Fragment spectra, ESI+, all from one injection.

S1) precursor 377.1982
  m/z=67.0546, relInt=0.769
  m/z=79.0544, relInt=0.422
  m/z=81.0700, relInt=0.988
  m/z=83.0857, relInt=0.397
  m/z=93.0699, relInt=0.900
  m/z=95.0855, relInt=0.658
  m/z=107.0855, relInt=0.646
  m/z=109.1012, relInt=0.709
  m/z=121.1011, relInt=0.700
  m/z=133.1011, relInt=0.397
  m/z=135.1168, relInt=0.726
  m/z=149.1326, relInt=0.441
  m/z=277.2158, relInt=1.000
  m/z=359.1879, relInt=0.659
Likely formula C18H32O6S ([M+H]+, ion C18H33O6S+). Another ion of the same compound would help confirm this. Confidence 0.89. Elutes at 3.9 min.
Fragment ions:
  67.0546 C5H7+
  79.0544 C6H7+
  81.0700 C6H9+
  83.0857 C6H11+
  93.0699 C7H9+
  95.0855 C7H11+
  107.0855 C8H11+
  109.1012 C8H13+
  121.1011 C9H13+
  133.1011 C10H13+
  135.1168 C10H15+
  149.1326 C11H17+
  277.2158 C18H29O2+ loss of H4O4S
  359.1879 C18H31O5S+ loss of H2O

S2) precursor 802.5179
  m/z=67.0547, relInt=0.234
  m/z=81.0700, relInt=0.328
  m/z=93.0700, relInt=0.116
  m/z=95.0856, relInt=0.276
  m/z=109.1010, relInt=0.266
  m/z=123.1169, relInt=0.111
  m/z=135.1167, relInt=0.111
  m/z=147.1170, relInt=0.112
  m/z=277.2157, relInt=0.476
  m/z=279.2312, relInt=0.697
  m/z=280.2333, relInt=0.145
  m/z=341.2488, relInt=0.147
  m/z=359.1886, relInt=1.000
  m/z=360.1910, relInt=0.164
Small ions: 147.1170 C11H15+, 135.1167 C10H15+, 123.1169 C9H15+, 109.1010 C8H13+, 95.0856 C7H11+, 93.0700 C7H9+, 81.0700 C6H9+, 67.0547 C5H7+. No formula scored well. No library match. Elutes at 3.9 min.

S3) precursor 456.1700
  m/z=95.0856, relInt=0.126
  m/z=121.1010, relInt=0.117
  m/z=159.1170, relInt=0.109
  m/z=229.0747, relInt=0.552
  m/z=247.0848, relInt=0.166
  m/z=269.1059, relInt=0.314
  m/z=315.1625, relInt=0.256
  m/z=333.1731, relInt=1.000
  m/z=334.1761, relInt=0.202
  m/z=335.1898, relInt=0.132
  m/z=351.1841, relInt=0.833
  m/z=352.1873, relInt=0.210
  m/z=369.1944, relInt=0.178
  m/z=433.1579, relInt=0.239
Small ions: 159.1170 C12H15+, 121.1010 C9H13+, 95.0856 C7H11+. No formula scored well. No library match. Elutes at 3.9 min.

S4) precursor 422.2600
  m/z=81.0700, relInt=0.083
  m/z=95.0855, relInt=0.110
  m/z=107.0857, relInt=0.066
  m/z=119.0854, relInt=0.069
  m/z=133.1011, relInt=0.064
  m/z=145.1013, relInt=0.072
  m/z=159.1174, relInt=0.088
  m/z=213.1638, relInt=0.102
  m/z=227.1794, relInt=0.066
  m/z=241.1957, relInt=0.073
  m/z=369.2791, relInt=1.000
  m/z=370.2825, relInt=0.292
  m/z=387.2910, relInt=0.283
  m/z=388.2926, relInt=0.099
Small ions: 159.1174 C12H15+, 145.1013 C11H13+, 133.1011 C10H13+, 119.0854 C9H11+, 107.0857 C8H11+, 95.0855 C7H11+, 81.0700 C6H9+. No formula scored well. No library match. Elutes at 4.0 min.

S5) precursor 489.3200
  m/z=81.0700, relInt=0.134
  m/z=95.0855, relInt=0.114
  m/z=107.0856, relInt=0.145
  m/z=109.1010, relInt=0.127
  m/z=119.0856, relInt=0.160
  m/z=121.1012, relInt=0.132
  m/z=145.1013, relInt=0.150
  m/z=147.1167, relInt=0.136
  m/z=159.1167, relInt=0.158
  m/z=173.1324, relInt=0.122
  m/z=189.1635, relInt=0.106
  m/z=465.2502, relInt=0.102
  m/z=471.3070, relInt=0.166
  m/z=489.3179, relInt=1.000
Best ion formula, uncertain: C29H45O6+. Confidence 0.63. Elutes at 4.0 min.
Fragment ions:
  81.0700 C6H9+
  95.0855 C7H11+
  107.0856 C8H11+
  109.1010 C8H13+
  119.0856 C9H11+
  121.1012 C9H13+
  145.1013 C11H13+
  147.1167 C11H15+
  159.1167 C12H15+
  173.1324 C13H17+
  189.1635 C14H21+
  471.3070 C29H43O5+ loss of H2O
  489.3179 C29H45O6+ precursor
Chance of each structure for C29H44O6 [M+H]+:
  CC(=O)OC1CC(=O)OC(C)(C)C2CCC3(C)C(CCC4C(C5(C)CCC(=O)O5)CCC43C)C12C 0.16
  other 0.84

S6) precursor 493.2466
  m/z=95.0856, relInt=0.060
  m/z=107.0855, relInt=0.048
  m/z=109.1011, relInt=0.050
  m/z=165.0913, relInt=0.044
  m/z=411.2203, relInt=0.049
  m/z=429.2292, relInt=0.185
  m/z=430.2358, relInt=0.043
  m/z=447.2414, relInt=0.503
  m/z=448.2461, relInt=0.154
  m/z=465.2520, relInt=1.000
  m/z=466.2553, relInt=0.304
Precursor loses CO to 465.2520, CH2O2 to 447.2414, CH2O2 + H2O to 429.2292. Small ions: 95.0856 C7H11+. No formula scored well. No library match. Elutes at 4.0 min.

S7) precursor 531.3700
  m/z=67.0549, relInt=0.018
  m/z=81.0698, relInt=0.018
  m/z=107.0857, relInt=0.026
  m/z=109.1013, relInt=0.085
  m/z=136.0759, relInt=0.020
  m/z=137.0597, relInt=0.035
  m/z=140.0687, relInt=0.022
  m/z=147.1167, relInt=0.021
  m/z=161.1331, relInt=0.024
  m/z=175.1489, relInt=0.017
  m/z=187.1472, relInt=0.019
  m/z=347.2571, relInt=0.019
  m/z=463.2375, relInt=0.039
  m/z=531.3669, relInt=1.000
Small ions: 161.1331 C12H17+, 147.1167 C11H15+, 109.1013 C8H13+, 107.0857 C8H11+, 81.0698 C6H9+, 67.0549 C5H7+. No formula scored well. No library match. Elutes at 4.0 min.

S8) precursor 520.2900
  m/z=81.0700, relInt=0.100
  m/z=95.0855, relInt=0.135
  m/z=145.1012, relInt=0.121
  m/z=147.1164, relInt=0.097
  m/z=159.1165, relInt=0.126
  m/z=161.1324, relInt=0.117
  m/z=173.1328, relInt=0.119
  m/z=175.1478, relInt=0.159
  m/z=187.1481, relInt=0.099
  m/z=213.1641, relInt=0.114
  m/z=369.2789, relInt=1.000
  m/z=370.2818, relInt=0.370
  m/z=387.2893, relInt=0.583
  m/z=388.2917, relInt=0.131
Likely formula C25H42O8S ([M+NH4]+, ion C25H46NO8S+). Elutes at 4.0 min.

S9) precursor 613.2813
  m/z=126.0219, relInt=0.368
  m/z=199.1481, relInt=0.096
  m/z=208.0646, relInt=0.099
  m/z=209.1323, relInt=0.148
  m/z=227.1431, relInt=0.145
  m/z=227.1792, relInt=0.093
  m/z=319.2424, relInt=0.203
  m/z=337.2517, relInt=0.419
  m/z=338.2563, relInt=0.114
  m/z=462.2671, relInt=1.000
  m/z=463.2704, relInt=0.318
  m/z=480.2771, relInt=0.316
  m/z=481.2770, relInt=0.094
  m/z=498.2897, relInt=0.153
Tentatively 3-Sulfocholyltaurine, CC(CCC(=O)NCCS(=O)(=O)O)C1CCC2C3C(O)CC4CC(OS(=O)(=O)O)CCC4(C)C3CC(O)C12C or a related isomer (C26H45NO10S2, [M+NH4]+). Confidence 0.52. Elutes at 4.0 min.
Fragment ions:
  126.0219 C2H8NO3S+
  199.1481 C15H19+
  208.0646 C7H14NO4S+
  227.1431 C16H19O+
  227.1792 C17H23+
  462.2671 C22H40NO9+ loss of C4H9NOS2
  480.2771 C22H42NO10+ loss of C4H7NS2
  498.2897 C23H48NO6S2+ loss of C3HNO4
Chance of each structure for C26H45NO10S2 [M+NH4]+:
  3-Sulfocholyltaurine, CC(CCC(=O)NCCS(=O)(=O)O)C1CCC2C3C(O)CC4CC(OS(=O)(=O)O)CCC4(C)C3CC(O)C12C 0.28
  CC(CCC(=O)NCCS(=O)(=O)O)C1CCC2C3C(OS(=O)(=O)O)CC4CC(O)CCC4(C)C3CC(O)C12C 0.14
  CC(CCC(=O)NCCS(=O)(=O)O)C1CCC2C3C(O)CC4CC(O)CCC4(C)C3CC(OS(=O)(=O)O)C12C (in silico) 0.03
  other 0.55

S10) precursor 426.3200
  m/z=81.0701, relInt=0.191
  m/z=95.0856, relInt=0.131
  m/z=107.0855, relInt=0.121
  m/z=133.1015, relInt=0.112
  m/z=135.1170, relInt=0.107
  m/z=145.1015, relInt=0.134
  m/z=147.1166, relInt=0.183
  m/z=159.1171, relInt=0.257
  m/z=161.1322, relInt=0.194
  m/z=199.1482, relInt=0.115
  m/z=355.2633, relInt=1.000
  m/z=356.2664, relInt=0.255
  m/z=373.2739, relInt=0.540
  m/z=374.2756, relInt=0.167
[M+NH4]+ of C24H40O5, probably Muricholic acid, CC(CCC(=O)O)C1CCC2C3C(O)C(O)C4CC(O)CCC4(C)C3CCC12C. Confidence 0.71. Elutes at 4.0 min.
Fragment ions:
  81.0701 C6H9+
  95.0856 C7H11+
  107.0855 C8H11+
  133.1015 C10H13+
  135.1170 C10H15+
  145.1015 C11H13+
  147.1166 C11H15+
  159.1171 C12H15+
  161.1322 C12H17+
  199.1482 C15H19+
  355.2633 C24H35O2+ loss of H9NO3
  373.2739 C24H37O3+ loss of 2 H2O + NH3
Chance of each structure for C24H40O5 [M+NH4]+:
  Muricholic acid, CC(CCC(=O)O)C1CCC2C3C(O)C(O)C4CC(O)CCC4(C)C3CCC12C 0.71
  CC(CCC(=O)O)C1CCC2C3C(O)CC4CC(O)CCC4(C)C3C(O)CC12C 0.05
  other 0.24

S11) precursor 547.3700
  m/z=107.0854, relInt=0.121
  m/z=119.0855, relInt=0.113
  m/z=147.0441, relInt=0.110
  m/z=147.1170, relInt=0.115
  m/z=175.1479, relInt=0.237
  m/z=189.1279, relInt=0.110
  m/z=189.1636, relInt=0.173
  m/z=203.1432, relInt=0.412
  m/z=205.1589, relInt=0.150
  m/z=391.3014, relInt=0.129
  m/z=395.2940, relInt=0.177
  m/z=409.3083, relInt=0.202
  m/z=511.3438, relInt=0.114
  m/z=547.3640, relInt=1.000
Small ions: 147.1170 C11H15+, 119.0855 C9H11+, 107.0854 C8H11+. No formula scored well. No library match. Elutes at 4.0 min.

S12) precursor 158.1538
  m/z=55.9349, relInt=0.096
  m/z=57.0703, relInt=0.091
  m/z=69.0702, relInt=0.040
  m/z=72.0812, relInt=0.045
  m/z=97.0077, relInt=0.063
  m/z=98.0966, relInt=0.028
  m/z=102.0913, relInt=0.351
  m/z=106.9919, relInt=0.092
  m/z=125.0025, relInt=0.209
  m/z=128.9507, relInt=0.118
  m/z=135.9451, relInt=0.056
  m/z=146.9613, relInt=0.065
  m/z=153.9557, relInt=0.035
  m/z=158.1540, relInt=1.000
Likely formula C9H19NO ([M+H]+, ion C9H20NO+). Elutes at 4.0 min.

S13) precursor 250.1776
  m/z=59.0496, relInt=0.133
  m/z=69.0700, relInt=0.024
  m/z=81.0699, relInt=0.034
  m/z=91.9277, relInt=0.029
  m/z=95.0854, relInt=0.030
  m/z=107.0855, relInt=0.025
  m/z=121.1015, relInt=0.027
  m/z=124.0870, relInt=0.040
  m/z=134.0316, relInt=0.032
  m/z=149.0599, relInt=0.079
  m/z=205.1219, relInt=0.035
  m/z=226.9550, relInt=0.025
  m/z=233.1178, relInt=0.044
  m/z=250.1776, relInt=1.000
Tentatively 13-aminotridec-8-enoic acid, NCCCCC=CCCCCCCC(=O)O or a related isomer (C13H25NO2, [M+Na]+). Class: Fatty Acyls. Another ion of the same compound would help confirm this. Confidence 0.62. Elutes at 4.0 min.
Fragment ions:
  59.0496 C3H7O+ loss of C10H18NNaO
  69.0700 C5H9+ loss of C8H16NNaO2
  81.0699 C6H9+ loss of C7H16NNaO2
  95.0854 C7H11+ loss of C6H14NNaO2
  107.0855 C8H11+ loss of C5H14NNaO2
  121.1015 C9H13+ loss of C4H12NNaO2
  250.1776 C13H25NNaO2+ precursor

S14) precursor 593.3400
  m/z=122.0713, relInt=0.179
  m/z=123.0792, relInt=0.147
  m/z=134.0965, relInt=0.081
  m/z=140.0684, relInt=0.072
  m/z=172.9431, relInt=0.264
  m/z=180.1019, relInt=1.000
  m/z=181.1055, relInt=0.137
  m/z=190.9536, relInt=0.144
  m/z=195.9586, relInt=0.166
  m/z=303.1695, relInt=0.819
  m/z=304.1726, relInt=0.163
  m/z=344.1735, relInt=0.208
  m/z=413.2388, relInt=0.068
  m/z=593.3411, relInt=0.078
Small ions: 134.0965 C9H12N+. No formula scored well. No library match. Elutes at 4.0 min.

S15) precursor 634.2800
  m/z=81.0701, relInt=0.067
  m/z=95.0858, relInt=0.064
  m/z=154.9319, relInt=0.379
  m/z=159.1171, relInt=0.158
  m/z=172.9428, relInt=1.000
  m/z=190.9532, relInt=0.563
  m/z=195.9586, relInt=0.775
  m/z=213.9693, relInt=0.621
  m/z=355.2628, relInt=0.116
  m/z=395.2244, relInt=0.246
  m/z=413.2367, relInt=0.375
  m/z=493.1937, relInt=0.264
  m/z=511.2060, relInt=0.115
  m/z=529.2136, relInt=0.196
Small ions: 159.1171 C12H15+, 95.0858 C7H11+, 81.0701 C6H9+. No formula scored well. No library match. Elutes at 4.0 min.

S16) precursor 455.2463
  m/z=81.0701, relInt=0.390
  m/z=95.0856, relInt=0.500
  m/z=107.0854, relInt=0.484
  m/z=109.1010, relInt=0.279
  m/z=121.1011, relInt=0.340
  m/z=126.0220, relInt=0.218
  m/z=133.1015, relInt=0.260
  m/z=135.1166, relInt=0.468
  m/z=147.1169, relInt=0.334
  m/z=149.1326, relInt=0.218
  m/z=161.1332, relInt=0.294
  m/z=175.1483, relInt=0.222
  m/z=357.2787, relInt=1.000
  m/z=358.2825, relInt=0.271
Likely CC(CCC(=O)O)C1CCC2C3CCC4CC(OS(=O)(=O)O)CCC4(C)C3CC(O)C12C or a close isomer (C24H40O7S, [M+H-H2O]+). Class: Steroids and steroid derivatives. Confidence 0.79. Elutes at 4.0 min.
Fragment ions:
  81.0701 C6H9+
  95.0856 C7H11+
  107.0854 C8H11+
  109.1010 C8H13+
  121.1011 C9H13+
  133.1015 C10H13+
  135.1166 C10H15+
  147.1169 C11H15+
  149.1326 C11H17+
  161.1332 C12H17+
  175.1483 C13H19+
  357.2787 C24H37O2+ loss of H2O4S
Chance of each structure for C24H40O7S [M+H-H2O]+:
  CC(CCC(=O)O)C1CCC2C3CCC4CC(OS(=O)(=O)O)CCC4(C)C3CC(O)C12C 0.18
  deoxycholic acid sulfate, CC(CCC(=O)OS(=O)(=O)O)C1CCC2C3C(O)CC4CCCCC4(C)C3CC(O)C12C 0.03
  other 0.79

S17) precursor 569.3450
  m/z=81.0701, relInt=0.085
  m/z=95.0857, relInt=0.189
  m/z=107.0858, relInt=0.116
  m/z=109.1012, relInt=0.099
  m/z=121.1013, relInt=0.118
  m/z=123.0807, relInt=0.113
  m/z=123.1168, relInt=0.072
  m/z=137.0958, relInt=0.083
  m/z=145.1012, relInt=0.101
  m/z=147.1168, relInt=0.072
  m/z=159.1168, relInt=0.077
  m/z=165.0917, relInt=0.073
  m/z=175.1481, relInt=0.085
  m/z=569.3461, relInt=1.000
Small ions: 159.1168 C12H15+, 147.1168 C11H15+, 145.1012 C11H13+, 123.1168 C9H15+, 121.1013 C9H13+, 109.1012 C8H13+, 107.0858 C8H11+, 95.0857 C7H11+, 81.0701 C6H9+. Candidate ion formulas, none certain: C27H54O10P+ (score 0.17, explains 96%); C34H49O7+ (score 0.14, explains 96%). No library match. Elutes at 4.0 min.

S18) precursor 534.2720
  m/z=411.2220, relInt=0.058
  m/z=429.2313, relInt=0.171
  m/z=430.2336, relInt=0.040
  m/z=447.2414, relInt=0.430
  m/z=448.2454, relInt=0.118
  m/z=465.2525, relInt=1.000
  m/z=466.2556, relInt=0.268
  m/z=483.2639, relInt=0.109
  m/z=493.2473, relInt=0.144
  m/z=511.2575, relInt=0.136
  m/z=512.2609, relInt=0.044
Candidate ion formulas, none certain: C25H44NO9S+ (score 0.17, explains 90%). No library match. Elutes at 4.1 min.

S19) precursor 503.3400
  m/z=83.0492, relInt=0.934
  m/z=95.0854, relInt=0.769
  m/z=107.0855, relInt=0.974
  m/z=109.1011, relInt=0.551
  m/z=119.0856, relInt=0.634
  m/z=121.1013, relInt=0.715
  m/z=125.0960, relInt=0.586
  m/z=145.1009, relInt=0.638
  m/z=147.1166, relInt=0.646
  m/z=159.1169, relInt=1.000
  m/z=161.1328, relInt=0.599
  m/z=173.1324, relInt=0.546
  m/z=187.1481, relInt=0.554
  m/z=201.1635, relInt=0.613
Likely formula C30H46O6 ([M+H]+, ion C30H47O6+). This scan alone may not settle the call. Confidence 0.72. Elutes at 4.1 min.
Fragment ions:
  83.0492 C5H7O+
  95.0854 C7H11+
  107.0855 C8H11+
  109.1011 C8H13+
  119.0856 C9H11+
  121.1013 C9H13+
  125.0960 C8H13O+
  145.1009 C11H13+
  147.1166 C11H15+
  159.1169 C12H15+
  161.1328 C12H17+
  173.1324 C13H17+
  187.1481 C14H19+
  201.1635 C15H21+

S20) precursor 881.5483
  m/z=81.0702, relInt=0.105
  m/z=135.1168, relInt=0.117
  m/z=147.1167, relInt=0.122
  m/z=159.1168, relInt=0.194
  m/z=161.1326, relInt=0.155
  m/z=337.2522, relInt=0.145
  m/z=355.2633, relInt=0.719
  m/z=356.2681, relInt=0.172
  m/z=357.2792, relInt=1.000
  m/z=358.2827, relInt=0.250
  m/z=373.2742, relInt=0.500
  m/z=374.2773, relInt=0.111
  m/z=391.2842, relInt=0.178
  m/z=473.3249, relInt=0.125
Small ions: 161.1326 C12H17+, 159.1168 C12H15+, 147.1167 C11H15+, 135.1168 C10H15+, 81.0702 C6H9+. No formula scored well. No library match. Elutes at 4.1 min.

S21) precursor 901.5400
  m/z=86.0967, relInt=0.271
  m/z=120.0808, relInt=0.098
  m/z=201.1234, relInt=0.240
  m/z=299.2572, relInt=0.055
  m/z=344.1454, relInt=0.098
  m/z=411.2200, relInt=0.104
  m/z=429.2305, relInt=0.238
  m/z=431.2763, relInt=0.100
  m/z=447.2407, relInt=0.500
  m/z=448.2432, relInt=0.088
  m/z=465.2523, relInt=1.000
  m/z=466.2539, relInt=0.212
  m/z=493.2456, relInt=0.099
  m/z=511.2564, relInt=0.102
Small ions: 120.0808 C8H10N+, 86.0967 C5H12N+. Commonly read as 86.0967 (leucine or isoleucine immonium), though other structures fit. No formula scored well. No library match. Elutes at 4.1 min.

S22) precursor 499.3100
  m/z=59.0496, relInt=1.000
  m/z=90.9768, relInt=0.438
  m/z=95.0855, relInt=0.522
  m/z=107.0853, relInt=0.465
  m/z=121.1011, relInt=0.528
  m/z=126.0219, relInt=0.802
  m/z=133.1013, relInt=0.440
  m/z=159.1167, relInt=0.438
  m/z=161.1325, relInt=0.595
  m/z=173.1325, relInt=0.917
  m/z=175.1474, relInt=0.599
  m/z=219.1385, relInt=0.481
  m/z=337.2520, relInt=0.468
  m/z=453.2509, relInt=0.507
Small ions: 173.1325 C13H17+, 161.1325 C12H17+, 159.1167 C12H15+, 133.1013 C10H13+, 121.1011 C9H13+, 107.0853 C8H11+, 95.0855 C7H11+, 59.0496 C3H7O+. No formula scored well. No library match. Elutes at 4.1 min.

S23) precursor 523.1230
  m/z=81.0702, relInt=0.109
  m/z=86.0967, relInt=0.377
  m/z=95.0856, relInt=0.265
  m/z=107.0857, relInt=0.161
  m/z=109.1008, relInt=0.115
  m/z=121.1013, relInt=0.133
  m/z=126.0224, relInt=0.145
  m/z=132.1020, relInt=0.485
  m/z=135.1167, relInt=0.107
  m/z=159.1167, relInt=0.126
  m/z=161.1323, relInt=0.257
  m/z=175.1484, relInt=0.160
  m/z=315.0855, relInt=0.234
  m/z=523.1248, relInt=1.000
Small ions: 161.1323 C12H17+, 159.1167 C12H15+, 135.1167 C10H15+, 121.1013 C9H13+, 109.1008 C8H13+, 107.0857 C8H11+, 95.0856 C7H11+, 86.0967 C5H12N+, 81.0702 C6H9+. Commonly read as 86.0967 (leucine or isoleucine immonium), though other structures fit. No formula scored well. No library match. Elutes at 4.1 min.

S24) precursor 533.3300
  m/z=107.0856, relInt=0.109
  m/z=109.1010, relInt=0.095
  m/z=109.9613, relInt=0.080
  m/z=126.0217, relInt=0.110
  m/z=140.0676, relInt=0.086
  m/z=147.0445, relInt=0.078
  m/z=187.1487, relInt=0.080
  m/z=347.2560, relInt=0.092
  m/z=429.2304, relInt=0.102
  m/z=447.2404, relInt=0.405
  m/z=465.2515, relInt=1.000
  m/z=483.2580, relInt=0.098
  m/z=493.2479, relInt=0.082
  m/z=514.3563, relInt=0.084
Small ions: 109.1010 C8H13+, 107.0856 C8H11+. No formula scored well. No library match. Elutes at 4.1 min.

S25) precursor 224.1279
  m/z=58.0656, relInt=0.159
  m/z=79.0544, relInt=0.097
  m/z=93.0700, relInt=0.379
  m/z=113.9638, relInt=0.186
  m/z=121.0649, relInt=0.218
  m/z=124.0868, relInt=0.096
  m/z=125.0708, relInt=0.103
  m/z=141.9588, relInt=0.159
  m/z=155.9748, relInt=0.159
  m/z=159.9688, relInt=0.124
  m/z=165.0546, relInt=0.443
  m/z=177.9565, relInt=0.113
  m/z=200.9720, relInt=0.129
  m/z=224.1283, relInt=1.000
Best ion formula, uncertain: C12H18NO3+. Confidence 0.81. Elutes at 4.1 min.
Fragment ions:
  58.0656 C3H8N+ loss of C9H10O3
  79.0544 C6H7+ loss of C6H11NO3
  93.0700 C7H9+ loss of C5H9NO3
  121.0649 C8H9O+ loss of C4H9NO2
  165.0546 C9H9O3+ loss of C3H9N
  224.1283 C12H18NO3+ precursor

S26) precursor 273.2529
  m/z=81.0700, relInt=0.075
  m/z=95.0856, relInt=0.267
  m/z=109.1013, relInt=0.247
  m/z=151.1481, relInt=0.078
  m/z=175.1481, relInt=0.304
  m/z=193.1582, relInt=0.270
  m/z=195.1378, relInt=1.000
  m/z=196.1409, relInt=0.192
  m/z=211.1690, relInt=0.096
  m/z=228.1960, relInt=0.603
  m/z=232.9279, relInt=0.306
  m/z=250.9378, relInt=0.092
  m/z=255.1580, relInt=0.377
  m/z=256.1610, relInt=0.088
Precursor loses C2H7N to 228.1960. No formula scored well. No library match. Elutes at 4.1 min.

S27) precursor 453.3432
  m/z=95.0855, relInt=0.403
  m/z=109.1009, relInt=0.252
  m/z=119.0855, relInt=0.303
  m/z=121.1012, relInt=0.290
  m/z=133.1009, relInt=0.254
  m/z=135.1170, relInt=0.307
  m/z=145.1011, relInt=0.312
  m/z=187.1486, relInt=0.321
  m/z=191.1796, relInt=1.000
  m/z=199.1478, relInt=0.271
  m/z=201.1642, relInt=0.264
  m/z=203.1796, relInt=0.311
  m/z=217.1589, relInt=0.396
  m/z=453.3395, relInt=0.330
Best ion formula, uncertain: C24H45N4O4+. The call may need more than this one scan. Confidence 0.55. Elutes at 4.2 min.
Fragment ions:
  95.0855 C7H11+
  109.1009 C8H13+
  119.0855 C9H11+
  121.1012 C9H13+
  133.1009 C10H13+
  135.1170 C10H15+
  145.1011 C11H13+
  187.1486 C14H19+
  191.1796 C14H23+
  199.1478 C15H19+
  201.1642 C15H21+
  203.1796 C15H23+
  217.1589 C15H21O+
  453.3395 C24H45N4O4+ precursor
Chance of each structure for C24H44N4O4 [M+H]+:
  O=C1CCCCCNC(=O)CCCCCNC(=O)CCCCCNC(=O)CCCCCN1 0.20
  other 0.80

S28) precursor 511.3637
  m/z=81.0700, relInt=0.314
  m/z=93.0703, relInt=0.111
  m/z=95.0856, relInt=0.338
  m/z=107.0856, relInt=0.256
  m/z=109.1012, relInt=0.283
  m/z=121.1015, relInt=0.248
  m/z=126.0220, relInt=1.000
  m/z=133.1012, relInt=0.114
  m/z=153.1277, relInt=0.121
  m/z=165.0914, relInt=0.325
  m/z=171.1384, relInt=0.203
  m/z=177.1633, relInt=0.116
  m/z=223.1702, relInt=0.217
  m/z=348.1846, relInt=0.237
Likely formula C29H50O7 ([M+H]+, ion C29H51O7+). This scan alone may not settle the call. Confidence 0.72. Elutes at 4.2 min.
Fragment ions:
  81.0700 C6H9+
  93.0703 C7H9+
  95.0856 C7H11+
  107.0856 C8H11+
  109.1012 C8H13+
  121.1015 C9H13+
  133.1012 C10H13+
  153.1277 C10H17O+
  165.0914 C10H13O2+
  171.1384 C10H19O2+
  177.1633 C13H21+
  223.1702 C14H23O2+

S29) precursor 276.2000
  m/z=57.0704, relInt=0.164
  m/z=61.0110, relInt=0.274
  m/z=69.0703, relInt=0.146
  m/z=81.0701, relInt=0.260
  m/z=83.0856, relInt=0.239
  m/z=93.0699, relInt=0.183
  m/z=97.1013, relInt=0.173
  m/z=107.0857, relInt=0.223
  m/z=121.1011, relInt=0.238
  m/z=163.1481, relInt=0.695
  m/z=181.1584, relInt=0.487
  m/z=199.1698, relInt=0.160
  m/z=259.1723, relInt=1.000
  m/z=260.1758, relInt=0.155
Best ion formula, uncertain: C14H30NO2S+. This scan alone may not settle the call. Confidence 0.70. Elutes at 4.2 min.
Fragment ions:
  57.0704 C4H9+
  61.0110 C2H5S+
  69.0703 C5H9+
  81.0701 C6H9+ loss of C8H21NO2S
  83.0856 C6H11+ loss of C8H19NO2S
  93.0699 C7H9+ loss of C7H21NO2S
  97.1013 C7H13+ loss of C7H17NO2S
  107.0857 C8H11+ loss of C6H19NO2S
  121.1011 C9H13+ loss of C5H17NO2S
  163.1481 C12H19+ loss of C2H11NO2S
  181.1584 C12H21O+ loss of C2H9NOS
  199.1698 C12H23O2+ loss of C2H7NS
  259.1723 C14H27O2S+ loss of NH3

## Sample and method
Source: Mus musculus
Mass spectrometer: Q Exactive
Preparation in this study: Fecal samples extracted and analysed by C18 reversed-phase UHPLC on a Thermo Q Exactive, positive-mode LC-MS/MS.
Sample metadata: latitude and longitude as deposited: 42.06 N, 87.67 W; material: feces; method: C18 RP UHPLC, Q Exactive, positive mode; strain: C57BL/6N; time: before sleep disruption; treatment: control (no sleep disruption); medium: high-fat diet
Title: ONR MouseStudy
